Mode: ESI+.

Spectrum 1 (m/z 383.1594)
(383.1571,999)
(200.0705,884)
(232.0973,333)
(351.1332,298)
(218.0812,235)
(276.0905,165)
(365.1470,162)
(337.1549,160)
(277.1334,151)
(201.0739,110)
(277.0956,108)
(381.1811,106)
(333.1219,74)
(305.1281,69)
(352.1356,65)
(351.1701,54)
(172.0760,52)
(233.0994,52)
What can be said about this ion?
Mass differences fit CH4O to 351.1332, CH2O2 to 337.1549. Formula candidates: C13H27N4O7S+, score 0.13. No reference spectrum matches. RT = 12.3 min

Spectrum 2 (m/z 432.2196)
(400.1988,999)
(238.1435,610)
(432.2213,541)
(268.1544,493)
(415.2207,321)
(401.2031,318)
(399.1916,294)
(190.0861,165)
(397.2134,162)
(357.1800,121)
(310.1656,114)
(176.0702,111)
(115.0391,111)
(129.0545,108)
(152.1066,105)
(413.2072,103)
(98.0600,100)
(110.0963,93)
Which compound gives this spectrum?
Ion C23H31N2O6+, likely [M+H]+ of C23H30N2O6; structure open. The selected precursor is its M+1 isotope peak. RT = 12.4 min

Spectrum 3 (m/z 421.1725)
(421.1736,999) "C22H26N2NaO5+ (precursor)"
(238.1441,177) "C13H20NO3+"
(419.2183,139)
(174.0915,131) "C11H12NO+"
(379.1853,44)
(239.1464,35)
(89.0598,32)
Which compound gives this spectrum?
Ion C22H26N2NaO5+, likely [M+Na]+ of C22H26N2O5; structure open. This ion alone may not settle the call. RT = 12.4 min

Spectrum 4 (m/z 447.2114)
(447.2119,999) "C23H31N2O7+ (precursor)"
(238.1438,511) "C13H20NO3+"
(411.1920,458) "C23H27N2O5+ (loss of 2 H2O)"
(429.2035,343) "C23H29N2O6+ (loss of H2O)"
(295.1433,220) "C18H19N2O2+"
(387.1909,213) "C21H27N2O5+ (loss of C2H4O2)"
(243.1134,197) "C14H15N2O2+"
(190.0858,135) "C11H12NO2+"
(412.1941,135)
(268.1540,131) "C14H22NO4+"
(419.2173,126) "C22H31N2O6+ (loss of CO)"
(431.2144,124)
(402.2153,109) "C22H30N2O5+•"
(115.0389,107) "C5H7O3+"
(445.1968,95)
(430.2019,77)
(239.1471,71)
(226.1440,70) "C12H20NO3+"
Annotation?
Tentative composition C23H31N2O7+. RT = 12.4 min

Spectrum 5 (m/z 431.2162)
(431.2176,999) "C23H31N2O6+ (precursor)"
(400.1986,199) "C22H28N2O5+•"
(238.1434,149) "C13H20NO3+"
(399.1909,98) "C22H27N2O5+ (loss of CH4O)"
(415.2213,94)
(268.1544,90) "C14H22NO4+"
(190.0862,76) "C11H12NO2+"
(287.1392,66) "C16H19N2O3+"
(206.0811,59) "C11H12NO3+"
(401.2045,53)
(429.2042,42)
(397.2120,37)
(110.0965,36) "C7H12N+"
(226.1431,32) "C12H20NO3+"
(239.1486,31)
(176.0705,31) "C10H10NO2+"
(129.0544,31) "C6H9O3+"
(413.2077,30) "C23H29N2O5+ (loss of H2O)"
What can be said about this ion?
[M+H]+ of C23H30N2O6; a weak lead is CCC1CN2CCC3(OO)C(=Nc4cccc(OC)c43)C2CC1C(=COC)C(=O)OC or something close to it. RT = 12.4 min.
Possible structures for C23H30N2O6 [M+H]+ (probability): CCC1CN2CCC3(OO)C(=Nc4cccc(OC)c43)C2CC1C(=COC)C(=O)OC (0.10); other (0.90)

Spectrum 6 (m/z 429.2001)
(427.2235,999)
(429.2028,913) "C23H29N2O6+ (precursor)"
(238.1437,525) "C13H20NO3+"
(400.1988,479) "C22H28N2O5+•"
(399.1908,390) "C22H27N2O5+ (loss of CH2O)"
(232.0703,339) "C8H12N2O6+•"
(401.2080,262) "C22H29N2O5+ (loss of CO)"
(287.1385,252) "C16H19N2O3+"
(206.0810,240) "C11H12NO3+"
(229.0972,189) "C13H13N2O2+"
(190.0861,164) "C11H12NO2+"
(369.1805,139) "C21H25N2O4+ (loss of C2H4O2)"
(176.0708,114) "C10H10NO2+"
(110.0964,102) "C7H12N+"
(413.2072,100)
(180.1017,95) "C10H14NO2+"
(230.1025,91)
(226.1442,88) "C12H20NO3+"
Identity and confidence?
Ion C23H29N2O6+, likely [M+H]+ of C23H28N2O6; structure open. RT = 12.4 min

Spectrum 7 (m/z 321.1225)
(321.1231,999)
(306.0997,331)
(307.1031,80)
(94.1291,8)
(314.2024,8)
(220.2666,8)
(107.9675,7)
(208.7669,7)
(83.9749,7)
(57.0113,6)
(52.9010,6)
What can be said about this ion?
Formula candidates: C19H17N2O3+, score 0.11. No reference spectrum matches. RT = 12.4 min

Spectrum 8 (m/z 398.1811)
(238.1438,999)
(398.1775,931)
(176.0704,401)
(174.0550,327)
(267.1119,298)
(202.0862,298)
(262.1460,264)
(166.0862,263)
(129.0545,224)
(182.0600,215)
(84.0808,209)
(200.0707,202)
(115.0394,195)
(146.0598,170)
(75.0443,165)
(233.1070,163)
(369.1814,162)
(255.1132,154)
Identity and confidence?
Small ions: 115.0394 C5H7O3+, 84.0808 C5H10N+, 75.0443 C3H7O2+. No formula scored well. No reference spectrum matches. RT = 12.4 min

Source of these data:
Organism: Mitragyna speciosa
Acquired on: Q Exactive Plus
Sample metadata: method: positive mode, Q Exactive Plus; strain: red vein; material: leaf
Project: Mitragyna speciosa alkaloid fraction from MeOH crude extract
Keywords: Natural Product
Accession: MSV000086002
